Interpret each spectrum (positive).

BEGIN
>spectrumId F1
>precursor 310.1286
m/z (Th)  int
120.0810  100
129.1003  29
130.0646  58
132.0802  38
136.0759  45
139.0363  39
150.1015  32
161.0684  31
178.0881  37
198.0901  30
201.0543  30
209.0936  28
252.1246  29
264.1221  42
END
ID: Mass differences fit CH2O2 to 264.1221, C6H12O6 to 130.0646. Ion formula C15H20NO6+; adduct and structure open. This scan alone may not settle the call. Elutes at 33 s.

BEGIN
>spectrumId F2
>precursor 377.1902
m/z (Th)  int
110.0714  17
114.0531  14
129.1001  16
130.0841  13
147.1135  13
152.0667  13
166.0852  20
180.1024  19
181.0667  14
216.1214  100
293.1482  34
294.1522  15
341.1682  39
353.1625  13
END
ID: Mass differences fit 2 H2O to 341.1682. Ion C16H29N2O8+, likely [M+H]+ of C16H28N2O8; structure open. Likely class: Carboxylic acids and derivatives. This scan alone may not settle the call. Confidence 0.86. Elutes at 42 s.
Candidates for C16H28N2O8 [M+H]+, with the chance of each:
- CC(C)C(NCC(=O)C(O)C(O)C(O)CO)C(=O)N1CCCC1C(=O)O (in silico): 12%
- not listed: 88%

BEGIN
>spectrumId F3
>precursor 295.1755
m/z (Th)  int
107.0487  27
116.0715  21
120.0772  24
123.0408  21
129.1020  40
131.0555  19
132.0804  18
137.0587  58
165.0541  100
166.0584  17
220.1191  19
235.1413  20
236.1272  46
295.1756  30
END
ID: By mass alone: 132.0804 C9H10N+. Ranked ion formulas (unconfirmed): C14H23N4O3+, score 0.10. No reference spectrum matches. Elutes at 44 s.

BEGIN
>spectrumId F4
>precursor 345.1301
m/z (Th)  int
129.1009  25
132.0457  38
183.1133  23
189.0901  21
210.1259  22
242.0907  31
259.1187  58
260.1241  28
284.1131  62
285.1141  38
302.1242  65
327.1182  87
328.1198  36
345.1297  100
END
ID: Mass differences fit H2O to 327.1182, HNCO to 302.1242. No confident formula. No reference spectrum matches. Elutes at 52 s.

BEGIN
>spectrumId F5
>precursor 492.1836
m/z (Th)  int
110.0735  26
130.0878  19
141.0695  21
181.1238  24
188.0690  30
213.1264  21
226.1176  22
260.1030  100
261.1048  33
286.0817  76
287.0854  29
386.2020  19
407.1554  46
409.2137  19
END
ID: By mass alone: 141.0695 C11H9+. No confident formula. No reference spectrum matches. Elutes at 54 s.

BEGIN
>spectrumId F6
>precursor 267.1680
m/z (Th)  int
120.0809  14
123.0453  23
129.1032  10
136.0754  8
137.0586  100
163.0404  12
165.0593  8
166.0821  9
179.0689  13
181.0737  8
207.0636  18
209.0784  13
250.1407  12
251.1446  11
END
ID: Mass differences fit NH3 to 250.1407. Tentative composition C14H23N2O3+. This scan alone may not settle the call. Confidence 0.86. Elutes at 57 s.
Candidates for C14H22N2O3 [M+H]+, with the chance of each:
- COc1cc(CCC(=O)NCCCCN)ccc1O: 12%
- not listed: 88%

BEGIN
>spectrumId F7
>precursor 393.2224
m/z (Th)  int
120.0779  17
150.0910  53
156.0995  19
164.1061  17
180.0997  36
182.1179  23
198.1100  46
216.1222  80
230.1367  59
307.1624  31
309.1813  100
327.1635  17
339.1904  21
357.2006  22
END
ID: Mass differences fit 2 H2O to 357.2006, 3 H2O to 339.1904. Ion C17H33N2O8+, likely [M+H]+ of C17H32N2O8; structure open. Likely class: Carboxylic acids and derivatives. This scan alone may not settle the call. Confidence 0.91. Elutes at 78 s.

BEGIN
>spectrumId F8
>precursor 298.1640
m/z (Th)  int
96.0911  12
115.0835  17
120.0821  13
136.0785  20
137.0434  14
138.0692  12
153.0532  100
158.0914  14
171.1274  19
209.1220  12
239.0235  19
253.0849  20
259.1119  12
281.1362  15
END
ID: Mass differences fit NH3 to 281.1362. Main product ions: 281.1362 C15H21O5+, 153.0532 C8H9O3+, 137.0434 C4H9O5+. Tentative composition C15H24NO5+. Some main peaks are unassigned, so the spectrum may be mixed. Elutes at 83 s.

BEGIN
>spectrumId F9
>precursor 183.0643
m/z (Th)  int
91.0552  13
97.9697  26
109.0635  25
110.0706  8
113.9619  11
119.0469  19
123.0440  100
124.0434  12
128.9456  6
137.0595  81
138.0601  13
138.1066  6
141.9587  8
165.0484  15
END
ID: Mass differences fit CH2O2 to 137.0595, CH2O2 + H2O to 119.0469, C2H2O3 to 109.0635. Ion C9H11O4+, likely [M+H]+ of C9H10O4; structure open. This scan alone may not settle the call. Confidence 0.83. Elutes at 89 s.

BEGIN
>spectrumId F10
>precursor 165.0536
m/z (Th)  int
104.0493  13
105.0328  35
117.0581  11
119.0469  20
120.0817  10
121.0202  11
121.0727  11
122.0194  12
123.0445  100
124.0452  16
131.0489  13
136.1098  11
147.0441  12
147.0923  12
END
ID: Mass differences fit CH2O2 to 119.0469, C2H4O2 to 105.0328. Assigned ions: 147.0441 C9H7O2+, 123.0445 C7H7O2+, 105.0328 C7H5O+. Tentative composition C9H9O3+. Confidence 0.77. Elutes at 108 s.

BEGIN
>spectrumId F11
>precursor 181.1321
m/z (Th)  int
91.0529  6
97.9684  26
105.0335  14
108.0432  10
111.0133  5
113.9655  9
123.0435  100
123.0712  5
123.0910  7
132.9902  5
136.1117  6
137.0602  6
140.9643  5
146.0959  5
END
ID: Tentative composition C10H17N2O+. This spectrum alone may not be enough to confirm it. Some main peaks are unassigned, so the spectrum may be mixed. Elutes at 112 s.

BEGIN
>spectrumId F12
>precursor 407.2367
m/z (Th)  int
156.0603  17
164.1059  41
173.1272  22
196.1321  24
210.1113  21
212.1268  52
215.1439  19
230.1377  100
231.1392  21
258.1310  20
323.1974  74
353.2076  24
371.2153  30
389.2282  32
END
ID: Mass differences fit 2 H2O to 371.2153. Tentative composition C18H35N2O8+. Confidence 0.71. Elutes at 112 s.

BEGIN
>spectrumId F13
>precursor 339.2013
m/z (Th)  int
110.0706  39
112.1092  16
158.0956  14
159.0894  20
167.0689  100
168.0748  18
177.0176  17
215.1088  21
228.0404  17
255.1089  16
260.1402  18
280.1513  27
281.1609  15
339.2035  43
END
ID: By mass alone: 158.0956 C11H12N+. Ranked ion formulas (unconfirmed): C16H27N4O4+, score 0.63. The first would be C16H26N4O4 as [M+H]+. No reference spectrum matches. Elutes at 142 s.

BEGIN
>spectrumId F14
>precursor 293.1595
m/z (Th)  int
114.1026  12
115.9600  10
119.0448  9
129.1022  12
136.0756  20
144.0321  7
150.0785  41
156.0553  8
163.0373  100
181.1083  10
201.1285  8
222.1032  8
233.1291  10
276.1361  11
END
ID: Peaks explained: 163.0373 C9H7O3+, 136.0756 C8H10NO+, 129.1022 C6H13N2O+, 114.1026 C5H12N3+. Ion C14H21N4O3+, likely [M+H]+ of C14H20N4O3; structure open. Likely class: Cinnamic acids and derivatives. Confidence 0.80. Elutes at 148 s.
Candidates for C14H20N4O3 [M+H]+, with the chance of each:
- Caffeoylagmatine, NC(N)=NCCCCNC(=O)C=Cc1ccc(O)c(O)c1: 43%
- not listed: 57%

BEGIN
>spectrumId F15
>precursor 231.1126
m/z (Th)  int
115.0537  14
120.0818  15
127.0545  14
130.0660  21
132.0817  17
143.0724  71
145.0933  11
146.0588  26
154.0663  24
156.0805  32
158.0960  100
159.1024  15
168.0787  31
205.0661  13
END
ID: Mass differences fit C2H5NO2 to 156.0805. Assigned ions: 158.0960 C11H12N+, 156.0805 C11H10N+, 146.0588 C9H8NO+, 127.0545 C10H7+, 115.0537 C9H7+. Ion C13H15N2O2+, likely [M+H]+ of C13H14N2O2; structure open. Confidence 0.78. Elutes at 162 s.
Candidates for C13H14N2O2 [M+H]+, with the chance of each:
- Tetrahydroharman-3-carboxylic acid, CC1NC(C(=O)O)Cc2c1[nH]c1ccccc21: 45%
- CC1NCC(C(=O)O)c2c1[nH]c1ccccc21: 3%
- not listed: 52%

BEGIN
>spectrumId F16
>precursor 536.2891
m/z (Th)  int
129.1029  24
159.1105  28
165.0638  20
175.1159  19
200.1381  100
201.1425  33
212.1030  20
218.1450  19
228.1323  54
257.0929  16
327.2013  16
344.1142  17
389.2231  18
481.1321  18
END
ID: No confident formula. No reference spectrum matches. Elutes at 163 s.

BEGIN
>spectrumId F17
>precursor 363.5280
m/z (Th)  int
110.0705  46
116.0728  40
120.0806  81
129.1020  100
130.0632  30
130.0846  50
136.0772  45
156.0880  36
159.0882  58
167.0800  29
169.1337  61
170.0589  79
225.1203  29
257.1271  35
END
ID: By mass alone: 120.0806 C8H10N+. Possible markers: 120.0806 (phenylalanine immonium). No confident formula. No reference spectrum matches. Elutes at 164 s.

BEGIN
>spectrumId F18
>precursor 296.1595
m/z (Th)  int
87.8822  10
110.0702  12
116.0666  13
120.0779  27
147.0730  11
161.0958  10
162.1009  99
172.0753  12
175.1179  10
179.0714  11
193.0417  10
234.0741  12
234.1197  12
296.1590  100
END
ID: Ion C14H22N3O4+, likely [M+H]+ of C14H21N3O4; structure open. This scan alone may not settle the call. Confidence 0.73. Elutes at 172 s.
Candidates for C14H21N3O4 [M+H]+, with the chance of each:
- Cc1cc2nc(N)n(CC(O)C(O)C(O)CO)c2cc1C (in silico): 16%
- not listed: 84%

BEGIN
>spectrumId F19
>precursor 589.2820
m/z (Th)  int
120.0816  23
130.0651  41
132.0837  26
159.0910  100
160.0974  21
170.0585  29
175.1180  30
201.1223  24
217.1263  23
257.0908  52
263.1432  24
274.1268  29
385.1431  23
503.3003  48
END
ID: By mass alone: 159.0910 C10H11N2+, 130.0651 C9H8N+. Possible markers: 159.0910 (tryptophan immonium), 130.0651 (indole methylene). No confident formula. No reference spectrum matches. Elutes at 174 s.

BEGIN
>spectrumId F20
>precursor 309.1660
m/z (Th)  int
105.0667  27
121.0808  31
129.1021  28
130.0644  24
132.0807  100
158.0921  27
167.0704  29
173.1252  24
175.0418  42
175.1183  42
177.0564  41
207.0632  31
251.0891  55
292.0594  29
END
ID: Mass differences fit C6H12O6 to 129.1021. By mass alone: 130.0644 C9H8N+. Possible markers: 130.0644 (indole methylene). No confident formula. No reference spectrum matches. Elutes at 174 s.

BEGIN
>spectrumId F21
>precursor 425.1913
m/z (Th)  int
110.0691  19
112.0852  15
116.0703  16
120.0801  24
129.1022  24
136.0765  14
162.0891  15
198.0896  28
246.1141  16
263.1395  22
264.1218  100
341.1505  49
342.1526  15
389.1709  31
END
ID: Mass differences fit 2 H2O to 389.1709, C6H10O5 to 263.1395. Ion C20H29N2O8+, likely [M+H]+ of C20H28N2O8; structure open. Likely class: Carboxylic acids and derivatives. This scan alone may not settle the call. Confidence 0.92. Elutes at 177 s.
Candidates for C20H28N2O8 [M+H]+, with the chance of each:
- O=C(CNC(Cc1ccccc1)C(=O)N1CCCC1C(=O)O)C(O)C(O)C(O)CO (in silico): 17%
- O=C(O)C1CCCN1C(=O)C(Cc1ccccc1)NCC1(O)OC(CO)C(O)C1O (in silico): 4%
- not listed: 79%

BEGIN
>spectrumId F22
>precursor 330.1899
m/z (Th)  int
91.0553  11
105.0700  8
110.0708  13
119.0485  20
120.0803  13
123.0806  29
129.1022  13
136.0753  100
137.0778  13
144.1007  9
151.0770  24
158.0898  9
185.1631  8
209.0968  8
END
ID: By mass alone: 129.1022 C6H13N2O+, 123.0806 C8H11O+, 120.0803 C8H10N+. No confident formula. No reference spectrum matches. Elutes at 180 s.

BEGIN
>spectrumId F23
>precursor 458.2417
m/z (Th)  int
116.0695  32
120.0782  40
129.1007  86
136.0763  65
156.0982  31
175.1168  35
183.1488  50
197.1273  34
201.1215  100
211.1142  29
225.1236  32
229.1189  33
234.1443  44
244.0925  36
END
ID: By mass alone: 116.0695 C5H10NO2+. No confident formula. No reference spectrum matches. Elutes at 181 s.

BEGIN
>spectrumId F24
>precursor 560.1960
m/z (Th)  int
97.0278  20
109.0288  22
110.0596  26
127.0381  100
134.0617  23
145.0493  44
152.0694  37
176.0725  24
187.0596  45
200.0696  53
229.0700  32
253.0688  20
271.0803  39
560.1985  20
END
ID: Tentative composition C24H34NO14+. Confidence 0.53. Elutes at 183 s.

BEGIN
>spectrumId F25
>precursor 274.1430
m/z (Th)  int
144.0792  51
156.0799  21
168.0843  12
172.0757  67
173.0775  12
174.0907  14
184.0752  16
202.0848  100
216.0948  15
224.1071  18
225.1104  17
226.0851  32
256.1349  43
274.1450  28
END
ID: Fragment formulas: 202.0848 C12H12NO2+, 172.0757 C11H10NO+, 144.0792 C10H10N+. Ion formula C16H20NO3+; adduct and structure open. Confidence 0.95. Elutes at 187 s.
Candidates, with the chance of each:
- Edulinine, COc1c(CC(O)C(C)(C)O)c(=O)n(C)c2ccccc12 as [M+H-H2O]+: 30%
- C=C(C)C(O)Cc1c(OC)c2ccccc2n(C)c1=O as [M+H]+: 8%
- COc1c(CC2OC2(C)C)c(=O)n(C)c2ccccc12 as [M+H]+: 5%
- not listed: 57%

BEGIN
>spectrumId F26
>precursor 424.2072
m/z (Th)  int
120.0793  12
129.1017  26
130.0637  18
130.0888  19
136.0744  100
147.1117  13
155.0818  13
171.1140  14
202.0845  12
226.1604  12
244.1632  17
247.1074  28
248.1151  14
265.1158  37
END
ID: Tentative composition C20H30N3O7+. This scan alone may not settle the call. Confidence 0.87. Elutes at 187 s.
Candidates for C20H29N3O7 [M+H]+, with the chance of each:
- Tyr-Glu-Ile, CCC(C)C(NC(=O)C(CCC(=O)O)NC(=O)C(N)Cc1ccc(O)cc1)C(=O)O: 12%
- Glu-Tyr-Ile, CCC(C)C(NC(=O)C(Cc1ccc(O)cc1)NC(=O)C(N)CCC(=O)O)C(=O)O: 9%
- Glu-Tyr-Leu, CC(C)CC(NC(=O)C(Cc1ccc(O)cc1)NC(=O)C(N)CCC(=O)O)C(=O)O: 6%
- Tyr-Glu-Leu, CC(C)CC(NC(=O)C(CCC(=O)O)NC(=O)C(N)Cc1ccc(O)cc1)C(=O)O: 4%
- not listed: 69%

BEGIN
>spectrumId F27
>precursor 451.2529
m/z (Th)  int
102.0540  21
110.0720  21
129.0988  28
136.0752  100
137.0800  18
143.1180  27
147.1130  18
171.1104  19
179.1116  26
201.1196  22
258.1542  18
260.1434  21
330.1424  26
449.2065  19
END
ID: Tentative composition C20H36N4NaO6+. Another ion of the same compound would help confirm this. Confidence 0.60. Elutes at 187 s.

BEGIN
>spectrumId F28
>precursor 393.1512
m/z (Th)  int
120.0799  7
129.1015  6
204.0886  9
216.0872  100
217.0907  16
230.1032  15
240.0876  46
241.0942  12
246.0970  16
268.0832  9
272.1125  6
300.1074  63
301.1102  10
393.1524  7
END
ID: Peaks explained: 300.1074 C14H14N5O3+, 240.0876 C12H10N5O+, 230.1032 C11H12N5O+. [M+H]+ of C16H20N6O6; best candidate, uncertain: COC(=O)NC(C(=O)OC)C(O)Cc1c(C)nc2n(C)c3nc[nH]c3c(=O)n12. Likely class: Carboxylic acids and derivatives. Confidence 0.63. Elutes at 188 s.
Candidates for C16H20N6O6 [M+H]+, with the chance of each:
- COC(=O)NC(C(=O)OC)C(O)Cc1c(C)nc2n(C)c3nc[nH]c3c(=O)n12: 63%
- COC(=O)NC(CC(O)c1c(C)nc2n(C)c3nc[nH]c3c(=O)n12)C(=O)OC (in silico): 3%
- not listed: 34%

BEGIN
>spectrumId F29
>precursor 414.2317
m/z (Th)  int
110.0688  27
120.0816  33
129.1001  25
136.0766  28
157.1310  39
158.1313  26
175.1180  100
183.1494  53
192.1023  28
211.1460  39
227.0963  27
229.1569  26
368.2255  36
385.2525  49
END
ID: Mass differences fit CH2O2 to 368.2255. No confident formula. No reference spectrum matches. Elutes at 188 s.

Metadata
Listed for the study as a whole: Homo sapiens, Rattus norvegicus
Instrument: maXis
Preparation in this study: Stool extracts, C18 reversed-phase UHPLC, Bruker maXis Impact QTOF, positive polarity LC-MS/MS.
Material: stool
Method: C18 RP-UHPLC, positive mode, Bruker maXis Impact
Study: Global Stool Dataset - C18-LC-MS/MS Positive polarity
